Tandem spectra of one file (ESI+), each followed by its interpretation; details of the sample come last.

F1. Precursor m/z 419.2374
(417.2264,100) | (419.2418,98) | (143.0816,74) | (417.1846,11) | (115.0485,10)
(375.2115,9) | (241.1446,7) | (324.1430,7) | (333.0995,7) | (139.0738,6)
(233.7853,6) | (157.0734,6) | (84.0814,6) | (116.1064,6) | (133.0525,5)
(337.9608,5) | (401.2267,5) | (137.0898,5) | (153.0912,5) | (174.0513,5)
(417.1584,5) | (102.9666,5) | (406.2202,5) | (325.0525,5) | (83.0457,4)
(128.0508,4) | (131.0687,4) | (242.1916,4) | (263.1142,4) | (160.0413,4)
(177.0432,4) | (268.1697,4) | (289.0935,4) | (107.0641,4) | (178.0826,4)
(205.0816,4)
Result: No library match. Candidate ion formulas, none certain: C19H35N2O8+ (76% of fragment height). Fragments with one fitting formula: 115.0485 C4H7N2O2+, 84.0814 C5H10N+. tR 4.1 min.

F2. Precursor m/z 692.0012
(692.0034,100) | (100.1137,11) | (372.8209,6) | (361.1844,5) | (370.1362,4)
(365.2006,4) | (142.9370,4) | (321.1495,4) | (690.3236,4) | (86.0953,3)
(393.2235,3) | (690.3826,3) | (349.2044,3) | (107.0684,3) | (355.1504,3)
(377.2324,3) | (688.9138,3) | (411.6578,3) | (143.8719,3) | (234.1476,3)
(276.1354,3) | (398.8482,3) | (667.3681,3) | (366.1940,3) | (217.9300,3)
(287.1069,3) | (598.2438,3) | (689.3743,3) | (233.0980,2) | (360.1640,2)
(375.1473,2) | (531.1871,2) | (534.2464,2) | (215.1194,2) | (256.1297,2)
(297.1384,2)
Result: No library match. No confident formula. Fragments with one fitting formula: 107.0684 C4H11O3+, 86.0953 C5H12N+. Often a marker: 86.0953 (leucine or isoleucine immonium); isomers are possible. tR 4.2 min.

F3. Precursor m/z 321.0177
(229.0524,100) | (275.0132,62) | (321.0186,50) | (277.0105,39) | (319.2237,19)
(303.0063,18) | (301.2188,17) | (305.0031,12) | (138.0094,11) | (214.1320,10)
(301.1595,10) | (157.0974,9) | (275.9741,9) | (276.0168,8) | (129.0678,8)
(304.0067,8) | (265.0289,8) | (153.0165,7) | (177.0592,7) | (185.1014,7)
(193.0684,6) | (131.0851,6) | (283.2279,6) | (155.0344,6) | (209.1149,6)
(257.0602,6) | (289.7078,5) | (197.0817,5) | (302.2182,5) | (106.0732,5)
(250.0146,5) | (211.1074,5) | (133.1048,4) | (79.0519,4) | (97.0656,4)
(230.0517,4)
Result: Tentatively lorazepam, O=C1Nc2ccc(Cl)cc2C(c2ccccc2Cl)=NC1O (C15H10Cl2N2O2, [M+H]+). (p = 0.58). tR 4.2 min.
Ranked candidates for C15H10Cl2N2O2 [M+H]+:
lorazepam, O=C1Nc2ccc(Cl)cc2C(c2ccccc2Cl)=NC1O (0.75)
O=C1Nc2cc(Cl)ccc2C(c2ccccc2Cl)=NC1O (0.05)
something else (0.20)
Peak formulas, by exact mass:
138.0094 C7H5ClN+
229.0524 C13H10ClN2+ loss of C2HClO2
265.0289 C13H11Cl2N2+ loss of C2O2
275.0132 C14H9Cl2N2+ loss of CH2O2
303.0063 C15H9Cl2N2O+ loss of H2O
321.0186 C15H11Cl2N2O2+ precursor

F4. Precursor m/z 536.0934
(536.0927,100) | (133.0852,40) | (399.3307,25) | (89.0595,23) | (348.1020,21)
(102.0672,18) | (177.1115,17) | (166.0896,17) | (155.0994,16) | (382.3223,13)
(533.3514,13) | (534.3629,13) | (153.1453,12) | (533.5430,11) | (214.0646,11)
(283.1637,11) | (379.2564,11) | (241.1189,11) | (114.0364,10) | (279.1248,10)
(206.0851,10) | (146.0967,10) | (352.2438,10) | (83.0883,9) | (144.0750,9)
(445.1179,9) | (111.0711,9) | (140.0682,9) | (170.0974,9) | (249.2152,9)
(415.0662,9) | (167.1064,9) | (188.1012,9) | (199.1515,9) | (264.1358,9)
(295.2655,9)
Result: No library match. No confident formula. Fragments with one fitting formula: 146.0967 C10H12N+, 144.0750 C5H10N3O2+, 89.0595 C4H9O2+. Often a marker: 89.0595 (polyethylene glycol unit); isomers are possible. tR 4.3 min.

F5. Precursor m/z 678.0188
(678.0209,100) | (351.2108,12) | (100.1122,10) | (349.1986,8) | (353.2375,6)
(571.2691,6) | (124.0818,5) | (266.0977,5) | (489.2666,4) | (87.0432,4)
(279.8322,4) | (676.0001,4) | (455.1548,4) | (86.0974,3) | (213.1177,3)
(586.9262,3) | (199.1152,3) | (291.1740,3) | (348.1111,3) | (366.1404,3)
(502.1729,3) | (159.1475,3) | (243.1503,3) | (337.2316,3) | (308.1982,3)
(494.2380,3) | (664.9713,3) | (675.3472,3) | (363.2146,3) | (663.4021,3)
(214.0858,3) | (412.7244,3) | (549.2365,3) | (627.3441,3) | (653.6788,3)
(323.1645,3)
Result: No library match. No confident formula. Fragments with one fitting formula: 100.1122 C6H14N+, 87.0432 C4H7O2+, 86.0974 C5H12N+. Often a marker: 86.0974 (leucine or isoleucine immonium); isomers are possible. tR 4.3 min.

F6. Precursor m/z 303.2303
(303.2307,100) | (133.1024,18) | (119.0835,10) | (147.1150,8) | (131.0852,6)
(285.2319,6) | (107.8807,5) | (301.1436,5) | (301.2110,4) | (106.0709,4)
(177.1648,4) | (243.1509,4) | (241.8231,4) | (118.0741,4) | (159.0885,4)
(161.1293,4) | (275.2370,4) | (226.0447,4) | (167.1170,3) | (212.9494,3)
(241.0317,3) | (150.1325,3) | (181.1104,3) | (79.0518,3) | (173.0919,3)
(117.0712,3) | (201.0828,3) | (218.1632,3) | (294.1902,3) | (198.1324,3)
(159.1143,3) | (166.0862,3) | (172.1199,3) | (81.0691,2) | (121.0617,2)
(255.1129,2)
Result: Tentative composition C20H31O2+. tR 4.4 min.

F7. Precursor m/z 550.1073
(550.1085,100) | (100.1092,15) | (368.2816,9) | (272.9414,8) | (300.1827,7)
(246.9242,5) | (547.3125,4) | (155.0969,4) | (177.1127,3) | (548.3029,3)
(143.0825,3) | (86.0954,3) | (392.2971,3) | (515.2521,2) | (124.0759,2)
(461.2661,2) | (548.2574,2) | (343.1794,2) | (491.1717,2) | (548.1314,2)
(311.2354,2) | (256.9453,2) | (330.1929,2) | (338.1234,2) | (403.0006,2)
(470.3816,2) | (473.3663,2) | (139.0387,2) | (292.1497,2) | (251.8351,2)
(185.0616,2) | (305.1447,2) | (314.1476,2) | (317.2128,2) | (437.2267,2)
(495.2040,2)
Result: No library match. No confident formula. Fragments with one fitting formula: 86.0954 C5H12N+. Often a marker: 86.0954 (leucine or isoleucine immonium); isomers are possible. tR 4.4 min.

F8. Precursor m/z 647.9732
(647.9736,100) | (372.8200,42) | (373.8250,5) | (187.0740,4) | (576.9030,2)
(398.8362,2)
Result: Reads as inorganic or metal-containing ion. (p = 0.80). tR 4.5 min.

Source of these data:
Sample origin: Homo sapiens
Mass spectrometer: maXis
Study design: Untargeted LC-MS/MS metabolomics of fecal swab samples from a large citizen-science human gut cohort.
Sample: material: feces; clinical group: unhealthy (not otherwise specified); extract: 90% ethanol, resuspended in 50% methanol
Data set: AmericanGut3K dataset
Repository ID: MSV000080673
